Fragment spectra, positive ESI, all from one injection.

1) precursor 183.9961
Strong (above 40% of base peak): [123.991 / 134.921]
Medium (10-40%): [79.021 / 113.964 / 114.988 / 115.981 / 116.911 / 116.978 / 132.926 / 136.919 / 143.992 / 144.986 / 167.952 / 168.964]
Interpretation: Likely inorganic or metal-containing ion. A better scan would help confirm this. Confidence 0.78. Observed at 1.5 min.

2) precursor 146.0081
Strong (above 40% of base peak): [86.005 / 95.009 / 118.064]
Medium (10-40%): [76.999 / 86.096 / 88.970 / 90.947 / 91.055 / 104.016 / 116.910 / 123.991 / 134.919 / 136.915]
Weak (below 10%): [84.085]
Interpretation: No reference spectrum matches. Formula: undetermined. Observed at 1.5 min.

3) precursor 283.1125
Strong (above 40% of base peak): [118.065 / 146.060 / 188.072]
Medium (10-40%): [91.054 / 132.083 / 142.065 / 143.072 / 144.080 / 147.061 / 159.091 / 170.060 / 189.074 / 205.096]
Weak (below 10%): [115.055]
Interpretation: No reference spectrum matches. Ranked ion formulas (unconfirmed): C13H19N2O3S+ 0.30. Low-mass fragments fit 115.055 C9H7+. Observed at 1.5 min.

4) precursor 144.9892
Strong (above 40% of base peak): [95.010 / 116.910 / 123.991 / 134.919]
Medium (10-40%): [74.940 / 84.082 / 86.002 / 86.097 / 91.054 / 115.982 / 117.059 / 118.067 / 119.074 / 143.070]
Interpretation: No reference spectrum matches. Formula: undetermined. Observed at 1.8 min.

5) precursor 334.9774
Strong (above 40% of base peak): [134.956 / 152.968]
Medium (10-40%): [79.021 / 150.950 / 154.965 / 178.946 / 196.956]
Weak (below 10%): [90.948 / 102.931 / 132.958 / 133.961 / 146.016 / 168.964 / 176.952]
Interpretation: Likely inorganic or metal-containing ion. Confidence 0.80. Observed at 1.9 min.

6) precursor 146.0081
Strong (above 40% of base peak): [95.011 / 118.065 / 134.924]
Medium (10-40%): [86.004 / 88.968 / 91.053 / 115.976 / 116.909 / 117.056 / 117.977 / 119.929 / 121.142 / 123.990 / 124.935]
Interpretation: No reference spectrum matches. Formula: undetermined. Mass differences fit C2H4 to 117.977. Observed at 1.5 min.

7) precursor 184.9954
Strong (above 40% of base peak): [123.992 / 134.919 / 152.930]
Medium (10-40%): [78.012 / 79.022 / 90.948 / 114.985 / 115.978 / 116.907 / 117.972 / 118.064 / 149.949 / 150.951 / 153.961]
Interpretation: Likely inorganic or metal-containing ion. Confidence 0.80. Observed at 1.5 min.

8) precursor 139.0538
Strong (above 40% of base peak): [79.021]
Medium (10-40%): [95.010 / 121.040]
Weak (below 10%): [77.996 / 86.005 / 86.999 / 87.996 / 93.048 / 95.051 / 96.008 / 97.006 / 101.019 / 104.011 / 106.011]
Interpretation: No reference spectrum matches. Ranked ion formulas (unconfirmed): C3H11N2O2S+ 0.36. Observed at 1.7 min.

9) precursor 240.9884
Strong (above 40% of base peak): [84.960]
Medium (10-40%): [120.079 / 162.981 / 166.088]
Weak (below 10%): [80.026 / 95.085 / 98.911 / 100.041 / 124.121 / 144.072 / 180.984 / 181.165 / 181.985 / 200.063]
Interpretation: Likely inorganic or metal-containing ion. A better scan would help confirm this. Confidence 0.77. Observed at 1.5 min.

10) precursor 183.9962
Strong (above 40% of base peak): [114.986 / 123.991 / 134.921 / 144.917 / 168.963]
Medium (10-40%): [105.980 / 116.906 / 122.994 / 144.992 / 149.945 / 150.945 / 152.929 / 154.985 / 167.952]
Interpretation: Likely inorganic or metal-containing ion. A better scan would help confirm this. Confidence 0.78. Observed at 1.5 min.

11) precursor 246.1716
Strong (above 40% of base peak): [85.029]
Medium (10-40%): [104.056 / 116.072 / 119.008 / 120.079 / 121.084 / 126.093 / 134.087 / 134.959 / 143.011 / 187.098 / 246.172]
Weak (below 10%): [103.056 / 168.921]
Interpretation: Ion formula probably C12H24NO4+. Confidence 0.61. Observed at 1.4 min.
Peak assignments: 246.172 C12H24NO4+ (precursor) | 187.098 C9H15O4+ | 126.093 C7H12NO+ | 116.072 C5H10NO2+ | 103.056 C8H7+ | 85.029 C4H5O2+

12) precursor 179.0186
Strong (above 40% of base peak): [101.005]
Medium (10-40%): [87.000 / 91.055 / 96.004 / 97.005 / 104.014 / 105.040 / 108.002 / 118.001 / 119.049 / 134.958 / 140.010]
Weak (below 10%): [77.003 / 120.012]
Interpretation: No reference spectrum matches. Ranked ion formulas (unconfirmed): C6H11O2S2+ 0.11; C9H7O2S+ 0.09. Low-mass fragments fit 91.055 C7H7+. Observed at 1.8 min.

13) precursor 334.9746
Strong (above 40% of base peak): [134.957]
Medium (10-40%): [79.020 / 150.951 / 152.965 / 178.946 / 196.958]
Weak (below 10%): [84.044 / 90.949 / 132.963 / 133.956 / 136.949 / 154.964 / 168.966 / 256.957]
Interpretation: Likely inorganic or metal-containing ion. Confidence 0.80. Observed at 1.3 min.

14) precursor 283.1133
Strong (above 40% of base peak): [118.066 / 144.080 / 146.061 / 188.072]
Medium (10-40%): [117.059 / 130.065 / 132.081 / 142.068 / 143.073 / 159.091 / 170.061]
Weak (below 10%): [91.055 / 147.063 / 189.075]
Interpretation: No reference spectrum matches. Ranked ion formulas (unconfirmed): C13H19N2O3S+ 0.23. Low-mass fragments fit 118.066 C8H8N+. Observed at 1.5 min.

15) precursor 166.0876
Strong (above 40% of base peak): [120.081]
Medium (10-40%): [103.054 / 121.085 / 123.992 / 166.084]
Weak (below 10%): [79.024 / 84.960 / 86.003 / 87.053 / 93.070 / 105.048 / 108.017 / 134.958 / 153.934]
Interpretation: C9H12NO2+; most likely C9H11NO2 as [M+H]+. No structure assigned. A better scan would help confirm this. Confidence 0.90. Observed at 1.8 min.
Possible structures for C9H11NO2 [M+H]+ (probability): Phenylalanine, NC(Cc1ccccc1)C(=O)O, p=0.23 | Atrolactamide, CC(O)(C(N)=O)c1ccccc1, p=0.03 | something else, p=0.74
Peak assignments: 120.081 C8H10N+ | 103.054 C8H7+ | 93.070 C7H9+

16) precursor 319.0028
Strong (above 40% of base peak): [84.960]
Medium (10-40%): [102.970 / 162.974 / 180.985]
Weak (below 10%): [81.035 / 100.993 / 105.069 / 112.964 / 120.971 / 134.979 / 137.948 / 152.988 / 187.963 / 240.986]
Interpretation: Likely inorganic or metal-containing ion. Confidence 0.80. Observed at 1.8 min.

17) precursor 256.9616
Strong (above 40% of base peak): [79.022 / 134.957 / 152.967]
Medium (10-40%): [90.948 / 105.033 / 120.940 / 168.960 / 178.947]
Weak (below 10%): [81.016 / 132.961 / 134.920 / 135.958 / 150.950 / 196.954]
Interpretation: Likely inorganic or metal-containing ion. Confidence 0.80. Observed at 1.3 min.

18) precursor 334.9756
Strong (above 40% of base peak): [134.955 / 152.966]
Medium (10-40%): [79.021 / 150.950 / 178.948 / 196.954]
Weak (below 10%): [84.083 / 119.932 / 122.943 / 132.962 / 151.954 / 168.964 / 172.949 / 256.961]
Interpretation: Likely inorganic or metal-containing ion. Confidence 0.80. Observed at 1.3 min.

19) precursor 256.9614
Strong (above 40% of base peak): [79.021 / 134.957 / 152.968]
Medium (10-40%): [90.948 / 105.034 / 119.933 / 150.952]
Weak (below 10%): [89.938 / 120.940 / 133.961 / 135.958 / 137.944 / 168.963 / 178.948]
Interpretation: Likely inorganic or metal-containing ion. Confidence 0.80. Observed at 1.9 min.

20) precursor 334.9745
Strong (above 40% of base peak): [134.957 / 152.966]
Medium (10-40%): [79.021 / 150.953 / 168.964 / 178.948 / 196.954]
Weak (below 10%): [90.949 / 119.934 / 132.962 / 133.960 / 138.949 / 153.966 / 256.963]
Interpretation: Likely inorganic or metal-containing ion. Confidence 0.80. Observed at 1.8 min.

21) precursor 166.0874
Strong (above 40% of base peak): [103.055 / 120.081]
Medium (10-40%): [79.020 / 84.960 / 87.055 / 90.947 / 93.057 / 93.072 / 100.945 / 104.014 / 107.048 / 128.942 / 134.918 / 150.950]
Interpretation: C9H12NO2+; most likely C9H11NO2 as [M+H]+. No structure assigned. Some main peaks are unassigned, so the spectrum may be mixed. Observed at 1.8 min.

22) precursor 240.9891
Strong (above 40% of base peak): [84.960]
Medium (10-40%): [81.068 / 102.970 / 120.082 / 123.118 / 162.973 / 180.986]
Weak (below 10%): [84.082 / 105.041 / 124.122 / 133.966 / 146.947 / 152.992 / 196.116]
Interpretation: Likely inorganic or metal-containing ion. A better scan would help confirm this. Confidence 0.78. Observed at 1.5 min.

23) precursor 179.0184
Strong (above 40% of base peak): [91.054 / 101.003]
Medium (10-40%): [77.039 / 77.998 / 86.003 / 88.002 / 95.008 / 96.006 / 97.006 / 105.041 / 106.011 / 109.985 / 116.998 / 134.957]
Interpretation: Ion formula probably C4H12NaO2S2+. The call may need more than this one scan. Some main peaks are unassigned, so the spectrum may be mixed. Observed at 1.8 min.

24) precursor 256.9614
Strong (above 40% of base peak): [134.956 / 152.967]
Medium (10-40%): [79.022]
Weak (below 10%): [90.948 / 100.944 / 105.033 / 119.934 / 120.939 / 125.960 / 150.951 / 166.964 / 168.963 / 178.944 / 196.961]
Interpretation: Likely inorganic or metal-containing ion. Confidence 0.80. Observed at 1.3 min.

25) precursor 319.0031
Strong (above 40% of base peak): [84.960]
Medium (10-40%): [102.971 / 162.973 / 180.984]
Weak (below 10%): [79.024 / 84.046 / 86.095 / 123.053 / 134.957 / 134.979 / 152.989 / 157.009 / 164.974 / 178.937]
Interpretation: Likely inorganic or metal-containing ion. Confidence 0.80. Observed at 1.7 min.

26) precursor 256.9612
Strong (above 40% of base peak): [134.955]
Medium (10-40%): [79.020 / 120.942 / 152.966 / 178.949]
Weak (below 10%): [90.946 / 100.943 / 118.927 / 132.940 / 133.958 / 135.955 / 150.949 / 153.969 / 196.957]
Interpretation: Likely inorganic or metal-containing ion. Confidence 0.80. Observed at 1.3 min.

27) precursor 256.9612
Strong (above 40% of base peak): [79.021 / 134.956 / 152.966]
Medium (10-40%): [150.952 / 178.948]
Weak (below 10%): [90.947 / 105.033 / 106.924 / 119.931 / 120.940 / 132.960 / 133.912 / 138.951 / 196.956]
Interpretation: Likely inorganic or metal-containing ion. Confidence 0.80. Observed at 1.9 min.

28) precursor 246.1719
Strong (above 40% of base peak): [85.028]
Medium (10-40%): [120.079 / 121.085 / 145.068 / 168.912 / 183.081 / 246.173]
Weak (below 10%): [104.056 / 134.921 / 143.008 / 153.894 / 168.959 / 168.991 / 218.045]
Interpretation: Ion formula probably C12H24NO4+. Confidence 0.82. Observed at 1.6 min.
Peak assignments: 246.173 C12H24NO4+ (precursor) | 121.085 C5H13O3+ | 85.028 C4H5O2+

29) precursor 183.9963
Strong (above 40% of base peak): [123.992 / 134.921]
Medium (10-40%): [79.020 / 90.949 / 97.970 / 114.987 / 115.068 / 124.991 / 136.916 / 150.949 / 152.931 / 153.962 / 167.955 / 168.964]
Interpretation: Likely inorganic or metal-containing ion. A better scan would help confirm this. Confidence 0.78. Observed at 1.5 min.

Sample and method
Sample origin: Mus musculus
Acquired on: maXis
Material: footpad tissue
Study: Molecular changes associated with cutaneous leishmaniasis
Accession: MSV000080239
